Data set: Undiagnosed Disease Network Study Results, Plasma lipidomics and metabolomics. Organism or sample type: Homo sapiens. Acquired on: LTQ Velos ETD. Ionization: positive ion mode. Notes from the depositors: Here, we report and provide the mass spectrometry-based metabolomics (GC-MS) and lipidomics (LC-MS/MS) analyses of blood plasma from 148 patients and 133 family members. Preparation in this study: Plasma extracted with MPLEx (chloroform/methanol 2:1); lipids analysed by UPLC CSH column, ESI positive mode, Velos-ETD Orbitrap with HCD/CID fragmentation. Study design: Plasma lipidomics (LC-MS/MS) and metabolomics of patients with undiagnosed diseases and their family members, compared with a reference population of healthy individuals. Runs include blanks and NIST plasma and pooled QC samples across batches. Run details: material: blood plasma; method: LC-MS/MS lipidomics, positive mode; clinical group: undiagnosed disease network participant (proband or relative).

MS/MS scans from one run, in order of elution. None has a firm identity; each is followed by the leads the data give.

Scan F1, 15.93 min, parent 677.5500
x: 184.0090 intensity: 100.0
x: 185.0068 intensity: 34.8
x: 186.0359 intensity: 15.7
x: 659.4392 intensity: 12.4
Likely inorganic or metal-containing ion. This scan alone may not settle the call. Estimated probability 0.78.

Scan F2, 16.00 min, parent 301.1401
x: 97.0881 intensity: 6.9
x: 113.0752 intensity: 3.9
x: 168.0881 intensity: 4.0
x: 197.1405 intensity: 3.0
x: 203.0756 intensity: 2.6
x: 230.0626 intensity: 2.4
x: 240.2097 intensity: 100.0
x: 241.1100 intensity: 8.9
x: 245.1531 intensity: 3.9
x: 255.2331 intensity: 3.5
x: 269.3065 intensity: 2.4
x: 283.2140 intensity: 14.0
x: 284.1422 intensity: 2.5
Composition C16H22NaO4+; not identified further. This ion alone may not settle the call.

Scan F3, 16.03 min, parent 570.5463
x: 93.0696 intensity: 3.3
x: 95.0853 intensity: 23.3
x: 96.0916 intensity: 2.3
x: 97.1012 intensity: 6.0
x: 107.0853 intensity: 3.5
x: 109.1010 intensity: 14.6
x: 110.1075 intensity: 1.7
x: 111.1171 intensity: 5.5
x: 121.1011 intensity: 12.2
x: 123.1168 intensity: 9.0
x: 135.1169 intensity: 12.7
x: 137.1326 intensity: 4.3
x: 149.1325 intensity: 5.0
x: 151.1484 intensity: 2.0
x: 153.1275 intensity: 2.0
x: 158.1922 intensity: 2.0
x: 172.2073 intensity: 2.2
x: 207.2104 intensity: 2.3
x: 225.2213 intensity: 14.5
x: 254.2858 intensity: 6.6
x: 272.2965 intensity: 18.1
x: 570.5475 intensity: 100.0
Low-mass fragments fit 153.1275 C10H17O+, 151.1484 C11H19+, 149.1325 C11H17+, 137.1326 C10H17+, 135.1169 C10H15+, 123.1168 C9H15+, 121.1011 C9H13+, 111.1171 C8H15+, 109.1010 C8H13+, 107.0853 C8H11+, 97.1012 C7H13+, 95.0853 C7H11+, 93.0696 C7H9+.

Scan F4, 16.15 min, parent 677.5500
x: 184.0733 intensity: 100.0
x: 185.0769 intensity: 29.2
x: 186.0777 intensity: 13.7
Ion formula probably C37H76N2O6P+. The selected precursor is its M+2 isotope peak. Estimated probability 0.52.

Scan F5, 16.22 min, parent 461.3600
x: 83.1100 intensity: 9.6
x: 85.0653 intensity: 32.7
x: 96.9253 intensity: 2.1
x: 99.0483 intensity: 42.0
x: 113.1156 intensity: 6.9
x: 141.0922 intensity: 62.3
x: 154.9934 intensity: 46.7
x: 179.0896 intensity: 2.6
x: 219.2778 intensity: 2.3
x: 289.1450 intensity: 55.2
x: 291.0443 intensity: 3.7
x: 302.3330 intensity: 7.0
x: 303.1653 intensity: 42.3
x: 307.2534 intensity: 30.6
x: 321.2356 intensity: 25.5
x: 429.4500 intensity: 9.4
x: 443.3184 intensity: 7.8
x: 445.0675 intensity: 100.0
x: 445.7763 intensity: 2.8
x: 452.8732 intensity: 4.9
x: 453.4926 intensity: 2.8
Ion formula probably C29H49O4+. This scan alone may not settle the call. Much of the strong signal is not assigned to this ion.

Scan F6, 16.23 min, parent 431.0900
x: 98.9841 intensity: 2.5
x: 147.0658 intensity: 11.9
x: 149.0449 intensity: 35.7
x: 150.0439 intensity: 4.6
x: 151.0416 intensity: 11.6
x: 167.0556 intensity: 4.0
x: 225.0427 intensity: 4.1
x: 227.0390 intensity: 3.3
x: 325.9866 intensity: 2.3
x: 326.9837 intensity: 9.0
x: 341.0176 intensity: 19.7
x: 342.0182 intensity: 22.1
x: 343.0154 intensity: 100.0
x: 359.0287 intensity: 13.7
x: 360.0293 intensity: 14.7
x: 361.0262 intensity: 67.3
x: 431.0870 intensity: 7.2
Likely inorganic or metal-containing ion. This scan alone may not settle the call. Estimated probability 0.78.

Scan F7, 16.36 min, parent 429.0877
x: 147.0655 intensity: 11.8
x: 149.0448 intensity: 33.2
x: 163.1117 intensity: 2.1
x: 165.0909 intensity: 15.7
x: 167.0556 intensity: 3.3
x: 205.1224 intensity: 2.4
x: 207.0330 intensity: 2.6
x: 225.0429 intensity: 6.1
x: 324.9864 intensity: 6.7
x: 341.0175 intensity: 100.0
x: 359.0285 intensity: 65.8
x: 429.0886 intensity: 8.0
Likely siloxane background ion. Estimated probability 0.95.

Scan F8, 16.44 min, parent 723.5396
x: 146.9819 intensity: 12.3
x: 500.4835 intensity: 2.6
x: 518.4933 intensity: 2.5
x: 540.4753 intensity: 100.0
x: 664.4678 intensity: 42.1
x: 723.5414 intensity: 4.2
Tentatively the lipid SM 34:2;O2 (C39H77N2O6P, [M+Na]+). Estimated probability 0.55.
Peak assignments: 723.5414 C39H77N2NaO6P+ precursor | 664.4678 C36H68NNaO6P+ | 146.9819 C2H5NaO4P+

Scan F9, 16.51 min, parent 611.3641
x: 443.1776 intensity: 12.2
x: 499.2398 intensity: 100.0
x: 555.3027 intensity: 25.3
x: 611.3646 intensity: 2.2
Ion formula probably C40H52O3P+. Class: Benzene and substituted derivatives. Estimated probability 0.66.
Structure candidates for C40H51O3P [M+H]+, most likely first: 10% CC(C)(C)c1ccc(OP(Oc2ccc(-c3ccccc3)cc2)Oc2ccc(C(C)(C)C)cc2C(C)(C)C)c(C(C)(C)C)c1 (in silico) | 90% other
Peak assignments: 611.3646 C40H52O3P+ precursor | 555.3027 C36H44O3P+ | 499.2398 C32H36O3P+ | 443.1776 C28H28O3P+

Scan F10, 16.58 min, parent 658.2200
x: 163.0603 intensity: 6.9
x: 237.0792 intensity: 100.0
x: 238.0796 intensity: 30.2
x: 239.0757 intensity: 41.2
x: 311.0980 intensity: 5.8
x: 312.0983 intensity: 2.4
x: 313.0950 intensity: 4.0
Low-mass fragments fit 163.0603 C6H11O5+. Candidate ion formulas, none certain: C29H37N3NaO13+ (score 0.39, explains 100%).

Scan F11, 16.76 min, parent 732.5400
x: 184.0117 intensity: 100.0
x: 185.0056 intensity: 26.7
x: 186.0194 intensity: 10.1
Ion formula probably C40H77NO8P+. The selected precursor is its M+2 isotope peak.

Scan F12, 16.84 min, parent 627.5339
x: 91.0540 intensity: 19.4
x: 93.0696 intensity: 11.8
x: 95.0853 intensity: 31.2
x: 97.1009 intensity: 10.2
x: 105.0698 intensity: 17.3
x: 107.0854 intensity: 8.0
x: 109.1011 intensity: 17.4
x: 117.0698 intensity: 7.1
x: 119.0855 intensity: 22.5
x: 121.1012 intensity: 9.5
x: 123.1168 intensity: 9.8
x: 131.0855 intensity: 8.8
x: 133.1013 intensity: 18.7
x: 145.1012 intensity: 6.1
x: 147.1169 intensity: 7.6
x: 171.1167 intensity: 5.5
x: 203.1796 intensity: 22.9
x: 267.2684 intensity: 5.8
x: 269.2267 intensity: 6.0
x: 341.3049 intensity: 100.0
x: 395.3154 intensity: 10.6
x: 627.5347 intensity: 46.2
Ion formula probably C41H71O4+.
Peak assignments: 627.5347 C41H71O4+ precursor | 395.3154 C24H43O4+ | 341.3049 C21H41O3+ | 269.2267 C20H29+ | 267.2684 C18H35O+ | 203.1796 C15H23+ | 171.1167 C13H15+ | 147.1169 C11H15+ | 145.1012 C11H13+ | 133.1013 C10H13+ | 131.0855 C10H11+ | 123.1168 C9H15+ | 121.1012 C9H13+ | 119.0855 C9H11+ | 117.0698 C9H9+ | 109.1011 C8H13+ | 107.0854 C8H11+ | 105.0698 C8H9+ | 97.1009 C7H13+ | 95.0853 C7H11+ | 93.0696 C7H9+ | 91.0540 C7H7+

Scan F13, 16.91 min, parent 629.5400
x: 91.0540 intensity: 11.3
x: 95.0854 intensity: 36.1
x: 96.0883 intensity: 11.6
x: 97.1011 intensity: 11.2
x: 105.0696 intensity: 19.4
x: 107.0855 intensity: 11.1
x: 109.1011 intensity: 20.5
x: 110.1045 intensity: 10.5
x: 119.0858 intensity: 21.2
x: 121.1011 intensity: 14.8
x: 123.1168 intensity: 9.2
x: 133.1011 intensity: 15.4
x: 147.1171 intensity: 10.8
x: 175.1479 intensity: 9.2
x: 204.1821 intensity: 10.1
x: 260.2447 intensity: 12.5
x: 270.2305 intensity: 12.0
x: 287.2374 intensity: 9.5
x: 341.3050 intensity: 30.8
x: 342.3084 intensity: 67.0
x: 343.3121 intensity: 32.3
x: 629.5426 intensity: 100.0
Low-mass fragments fit 147.1171 C11H15+, 133.1011 C10H13+, 123.1168 C9H15+, 121.1011 C9H13+, 119.0858 C9H11+, 109.1011 C8H13+, 107.0855 C8H11+, 105.0696 C8H9+, 97.1011 C7H13+, 95.0854 C7H11+, 91.0540 C7H7+.

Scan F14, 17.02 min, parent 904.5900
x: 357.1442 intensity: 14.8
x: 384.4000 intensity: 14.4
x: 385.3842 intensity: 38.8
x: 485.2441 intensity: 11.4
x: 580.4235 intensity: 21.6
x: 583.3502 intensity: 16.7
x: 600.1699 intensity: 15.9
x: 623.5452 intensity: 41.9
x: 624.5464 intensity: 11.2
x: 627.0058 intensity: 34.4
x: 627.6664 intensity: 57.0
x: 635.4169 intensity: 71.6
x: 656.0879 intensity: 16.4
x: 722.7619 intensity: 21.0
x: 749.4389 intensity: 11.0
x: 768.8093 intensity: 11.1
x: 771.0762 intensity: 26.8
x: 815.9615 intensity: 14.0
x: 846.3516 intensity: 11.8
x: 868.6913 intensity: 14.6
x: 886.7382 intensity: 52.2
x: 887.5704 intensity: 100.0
Ion formula probably C47H87NO13P+. This scan alone may not settle the call.

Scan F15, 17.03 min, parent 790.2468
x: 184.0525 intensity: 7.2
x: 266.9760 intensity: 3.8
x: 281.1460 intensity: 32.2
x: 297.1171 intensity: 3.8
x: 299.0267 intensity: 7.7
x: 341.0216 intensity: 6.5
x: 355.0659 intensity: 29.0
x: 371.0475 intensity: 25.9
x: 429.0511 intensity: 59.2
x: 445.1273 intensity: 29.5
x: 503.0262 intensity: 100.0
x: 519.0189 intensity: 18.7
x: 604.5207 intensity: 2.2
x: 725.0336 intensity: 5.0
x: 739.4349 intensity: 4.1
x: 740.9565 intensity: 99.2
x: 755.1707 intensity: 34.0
Likely siloxane background ion. This scan alone may not settle the call. Estimated probability 0.93.

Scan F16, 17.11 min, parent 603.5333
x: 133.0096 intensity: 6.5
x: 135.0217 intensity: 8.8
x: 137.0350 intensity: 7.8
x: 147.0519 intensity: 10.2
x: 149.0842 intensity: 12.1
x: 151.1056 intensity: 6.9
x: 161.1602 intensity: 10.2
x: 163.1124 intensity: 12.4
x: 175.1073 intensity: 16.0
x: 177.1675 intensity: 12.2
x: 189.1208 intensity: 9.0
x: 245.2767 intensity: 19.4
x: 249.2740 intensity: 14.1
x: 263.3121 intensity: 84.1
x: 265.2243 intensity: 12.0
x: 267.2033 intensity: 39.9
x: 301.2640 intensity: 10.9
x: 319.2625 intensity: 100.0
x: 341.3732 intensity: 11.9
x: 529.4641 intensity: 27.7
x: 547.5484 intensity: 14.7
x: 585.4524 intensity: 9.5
Ion formula probably C39H71O4+.

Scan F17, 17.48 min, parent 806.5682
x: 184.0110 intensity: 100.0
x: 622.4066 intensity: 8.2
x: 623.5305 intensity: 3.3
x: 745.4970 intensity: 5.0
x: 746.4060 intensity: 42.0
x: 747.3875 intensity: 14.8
Ion formula probably C46H81NO8P+. This scan alone may not settle the call. Much of the strong signal is not assigned to this ion.

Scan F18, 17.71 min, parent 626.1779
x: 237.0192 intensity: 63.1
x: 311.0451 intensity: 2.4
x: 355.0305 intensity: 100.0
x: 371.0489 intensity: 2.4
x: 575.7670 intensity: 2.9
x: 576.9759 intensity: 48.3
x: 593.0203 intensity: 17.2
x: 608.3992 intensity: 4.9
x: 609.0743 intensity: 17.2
Likely siloxane background ion. This scan alone may not settle the call. Estimated probability 0.93.

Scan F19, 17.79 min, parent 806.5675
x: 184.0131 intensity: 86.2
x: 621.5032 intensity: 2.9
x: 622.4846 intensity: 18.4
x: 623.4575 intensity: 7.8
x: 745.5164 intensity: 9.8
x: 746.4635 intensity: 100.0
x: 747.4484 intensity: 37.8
Ion formula probably C46H81NO8P+. This scan alone may not settle the call. Much of the strong signal is not assigned to this ion.

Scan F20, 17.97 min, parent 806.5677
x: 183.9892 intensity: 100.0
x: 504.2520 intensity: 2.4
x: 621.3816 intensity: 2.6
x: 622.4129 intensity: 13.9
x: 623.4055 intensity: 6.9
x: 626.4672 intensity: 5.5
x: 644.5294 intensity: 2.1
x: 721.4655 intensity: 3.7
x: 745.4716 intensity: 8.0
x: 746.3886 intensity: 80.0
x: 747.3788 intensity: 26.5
Ion formula probably C46H81NO8P+. Much of the strong signal is not assigned to this ion.

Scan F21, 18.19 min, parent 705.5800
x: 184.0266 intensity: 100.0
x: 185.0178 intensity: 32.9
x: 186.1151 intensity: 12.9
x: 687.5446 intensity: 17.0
Ion formula probably C40H82O7P+. This scan alone may not settle the call.

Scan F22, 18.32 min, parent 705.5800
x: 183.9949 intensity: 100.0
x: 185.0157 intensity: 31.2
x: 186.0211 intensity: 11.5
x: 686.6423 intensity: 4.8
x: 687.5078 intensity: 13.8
Ion formula probably C40H82O7P+. This scan alone may not settle the call. Much of the strong signal is not assigned to this ion.
